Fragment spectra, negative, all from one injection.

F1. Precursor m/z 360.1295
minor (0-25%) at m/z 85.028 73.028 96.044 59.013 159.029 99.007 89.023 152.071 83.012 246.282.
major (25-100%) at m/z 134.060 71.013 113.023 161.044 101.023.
Likely formula C14H21NO7 ([M+HCOO]-, ion C15H22NO9-).

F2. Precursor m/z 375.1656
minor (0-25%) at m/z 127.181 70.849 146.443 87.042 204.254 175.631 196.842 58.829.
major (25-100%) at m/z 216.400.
Ion formula C17H27O9-; adduct and structure open. This scan alone may not settle the call. Some main peaks are unassigned, so the spectrum may be mixed.

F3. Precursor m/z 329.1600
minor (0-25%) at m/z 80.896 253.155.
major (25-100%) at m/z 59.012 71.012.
Ion formula C16H25O7-; adduct and structure open. Another ion of the same compound would help confirm this.

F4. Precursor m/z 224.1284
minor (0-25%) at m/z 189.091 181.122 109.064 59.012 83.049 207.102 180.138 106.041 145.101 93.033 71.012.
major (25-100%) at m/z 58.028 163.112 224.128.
Ion formula probably C12H18NO3-.

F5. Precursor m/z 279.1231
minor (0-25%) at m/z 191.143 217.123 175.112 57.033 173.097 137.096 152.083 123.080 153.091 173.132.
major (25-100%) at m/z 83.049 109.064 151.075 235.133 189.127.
Likely formula C15H20O5 ([M-H]-, ion C15H19O5-).

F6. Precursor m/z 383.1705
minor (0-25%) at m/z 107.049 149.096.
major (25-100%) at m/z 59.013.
Ion formula C19H27O8-; adduct and structure open.

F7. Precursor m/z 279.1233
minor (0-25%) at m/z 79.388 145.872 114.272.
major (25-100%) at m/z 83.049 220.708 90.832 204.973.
Ion formula probably C15H19O5-. Some main peaks are unassigned, so the spectrum may be mixed.

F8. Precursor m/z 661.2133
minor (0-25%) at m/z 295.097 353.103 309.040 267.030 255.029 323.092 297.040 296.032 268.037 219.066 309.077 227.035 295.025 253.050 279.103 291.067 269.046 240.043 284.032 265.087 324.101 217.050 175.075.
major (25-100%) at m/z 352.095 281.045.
Tentatively Ikarisoside B, CC(C)=CCc1c(O)cc(O)c2c(=O)c(OC3OC(C)C(O)C(O)C3OC3OC(CO)C(O)C(O)C3O)c(-c3ccc(O)cc3)oc12 or a related isomer (C32H38O15, [M-H]-). Confidence 0.52.
Peak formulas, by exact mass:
- 353.103: C20H17O6-
- 352.095: C20H16O6-•
- 323.092: C19H15O5-
- 309.077: C18H13O5-
- 309.040: C17H9O6-
- 297.040: C16H9O6-
- 295.097: C18H15O4-
- 281.045: C16H9O5-
- 227.035: C13H7O4-
- 219.066: C12H11O4-
Structure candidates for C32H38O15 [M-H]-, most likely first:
- 0.11 Ikarisoside B, CC(C)=CCc1c(O)cc(O)c2c(=O)c(OC3OC(C)C(O)C(O)C3OC3OC(CO)C(O)C(O)C3O)c(-c3ccc(O)cc3)oc12
- 0.06 CC(C)=CCc1c(O)cc(O)c2c(=O)c(OC3OC(CO)C(O)C(O)C3OC3OC(C)C(O)C(O)C3O)c(-c3ccc(O)cc3)oc12
- 0.83 something else

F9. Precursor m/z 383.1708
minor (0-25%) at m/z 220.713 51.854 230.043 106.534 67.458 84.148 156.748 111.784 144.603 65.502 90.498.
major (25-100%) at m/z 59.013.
Ion formula probably C19H27O8-. This scan alone may not settle the call.

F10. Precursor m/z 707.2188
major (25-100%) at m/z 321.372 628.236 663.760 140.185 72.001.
Ion formula C33H39O17-; adduct and structure open. Another ion of the same compound would help confirm this. Some main peaks are unassigned, so the spectrum may be mixed.

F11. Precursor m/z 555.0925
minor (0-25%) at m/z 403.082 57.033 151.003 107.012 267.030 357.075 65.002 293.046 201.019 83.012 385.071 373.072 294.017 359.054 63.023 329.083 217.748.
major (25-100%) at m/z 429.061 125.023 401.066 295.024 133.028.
Tentatively 3'-Hydroxy-Volkensiflavon, O=C1c2c(O)cc(O)cc2OC(c2ccc(O)c(O)c2)C1c1c(O)cc(O)c2c(=O)cc(-c3ccc(O)cc3)oc12 or a related isomer (C30H20O11, [M-H]-). Confidence 0.54.
Peak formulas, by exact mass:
- 429.061: C24H13O8-
- 403.082: C23H15O7-
- 401.066: C23H13O7-
- 385.071: C23H13O6-
- 373.072: C22H13O6-
- 293.046: C17H9O5-
Structure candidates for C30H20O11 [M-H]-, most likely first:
- 0.13 Fukugetin, O=C1c2c(O)cc(O)cc2OC(c2ccc(O)cc2)C1c1c(O)cc(O)c2c(=O)cc(-c3ccc(O)c(O)c3)oc12
- 0.10 3'-Hydroxy-Volkensiflavon, O=C1c2c(O)cc(O)cc2OC(c2ccc(O)c(O)c2)C1c1c(O)cc(O)c2c(=O)cc(-c3ccc(O)cc3)oc12
- 0.77 something else

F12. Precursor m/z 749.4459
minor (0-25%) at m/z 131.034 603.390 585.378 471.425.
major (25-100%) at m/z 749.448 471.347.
Likely alpha-Hederin, CC1OC(OC2C(OC3CCC4(C)C(CCC5(C)C4CC=C4C6CC(C)(C)CCC6(C(=O)O)CCC45C)C3(C)CO)OCC(O)C2O)C(O)C(O)C1O or a close isomer (C41H66O12, [M-H]-). Confidence 0.89.
Peak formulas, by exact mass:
- 749.448: C41H65O12- precursor
- 603.390: C35H55O8-
- 471.347: C30H47O4-
Structure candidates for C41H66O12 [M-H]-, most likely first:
- 0.33 alpha-Hederin, CC1OC(OC2C(OC3CCC4(C)C(CCC5(C)C4CC=C4C6CC(C)(C)CCC6(C(=O)O)CCC45C)C3(C)CO)OCC(O)C2O)C(O)C(O)C1O
- 0.11 Pulchinenoside A, C=C(C)C1CCC2(C(=O)O)CCC3(C)C(CCC4C5(C)CCC(OC6OCC(O)C(O)C6OC6OC(C)C(O)C(O)C6O)C(C)(CO)C5CCC43C)C12
- 0.07 CC1OC(OC2C(O)OCC(O)C2OC2CCC3(C)C(CCC4(C)C3CC=C3C5CC(C)(C)CCC5(C(=O)O)CCC34C)C2(C)CO)C(O)C(O)C1O
- 0.07 CC1OC(OC2COC(OC3CCC4(C)C(CCC5(C)C4CC=C4C6CC(C)(C)CCC6(C(=O)O)CCC45C)C3(C)CO)C(O)C2O)C(O)C(O)C1O
- 0.42 something else

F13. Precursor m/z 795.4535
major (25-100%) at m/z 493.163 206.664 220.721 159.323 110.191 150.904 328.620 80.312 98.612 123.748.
Ion formula C42H67O14-; adduct and structure open. This scan alone may not settle the call. Some main peaks are unassigned, so the spectrum may be mixed.

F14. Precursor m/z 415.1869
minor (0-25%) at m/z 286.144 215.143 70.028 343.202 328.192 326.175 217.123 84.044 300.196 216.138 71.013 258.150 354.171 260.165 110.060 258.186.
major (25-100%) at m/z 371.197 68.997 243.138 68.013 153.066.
Likely CC1C=CC2CCCCC2C1c1cc(NC(CCC(N)=O)C(=O)O)c(C=O)c(=O)o1 (C22H28N2O6, [M-H]-). Confidence 0.71.
Peak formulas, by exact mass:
- 371.197: C21H27N2O4- loss of CO2
- 343.202: C20H27N2O3- loss of C2O3
- 328.192: C20H26NO3- loss of C2HNO3
- 326.175: C20H24NO3- loss of C2H3NO3
- 300.196: C19H26NO2-
- 286.144: C17H20NO3- (*Nc1cc(C2C(C)C=CC3CCCCC32)oc(=O)c1C=O)
- 258.150: C16H20NO2-
- 243.138: C16H19O2-
- 217.123: C14H17O2-
- 216.138: C14H18NO-
- 215.143: C15H19O-
Structure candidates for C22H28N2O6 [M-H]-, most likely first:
- 0.71 CC1C=CC2CCCCC2C1c1cc(NC(CCC(N)=O)C(=O)O)c(C=O)c(=O)o1
- 0.29 something else

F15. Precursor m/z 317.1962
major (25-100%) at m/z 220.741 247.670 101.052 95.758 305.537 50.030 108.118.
Ion formula probably C16H29O6-. This scan alone may not settle the call. Some main peaks are unassigned, so the spectrum may be mixed.

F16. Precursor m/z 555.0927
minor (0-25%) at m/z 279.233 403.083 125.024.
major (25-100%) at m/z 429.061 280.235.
Likely formula C30H20O11 ([M-H]-, ion C30H19O11-). This scan alone may not settle the call. Confidence 0.82.
Peak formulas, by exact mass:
- 429.061: C24H13O8-
- 403.083: C23H15O7-
- 125.024: C6H5O3-
Structure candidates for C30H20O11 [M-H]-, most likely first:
- 0.13 Fukugetin, O=C1c2c(O)cc(O)cc2OC(c2ccc(O)cc2)C1c1c(O)cc(O)c2c(=O)cc(-c3ccc(O)c(O)c3)oc12
- 0.87 something else

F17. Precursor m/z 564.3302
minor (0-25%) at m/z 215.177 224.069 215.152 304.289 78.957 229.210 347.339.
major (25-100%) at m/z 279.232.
Probably LPC 18:2, C26H50NO7P, as [M+HCOO]-. Confidence 0.72.
Peak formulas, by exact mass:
- 279.232: C18H31O2-
- 224.069: C7H15NO5P-

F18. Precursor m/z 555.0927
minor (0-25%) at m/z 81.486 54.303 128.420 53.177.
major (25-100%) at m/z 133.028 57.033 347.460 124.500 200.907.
Ion formula C30H19O11-; adduct and structure open. This scan alone may not settle the call. Some main peaks are unassigned, so the spectrum may be mixed.

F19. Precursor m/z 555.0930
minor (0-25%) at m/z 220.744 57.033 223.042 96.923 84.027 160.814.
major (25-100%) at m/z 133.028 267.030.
Ion formula C30H19O11-; adduct and structure open.

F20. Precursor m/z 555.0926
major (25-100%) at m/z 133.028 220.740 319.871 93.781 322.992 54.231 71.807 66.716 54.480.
Ion formula C30H19O11-; adduct and structure open. This scan alone may not settle the call. Some main peaks are unassigned, so the spectrum may be mixed.
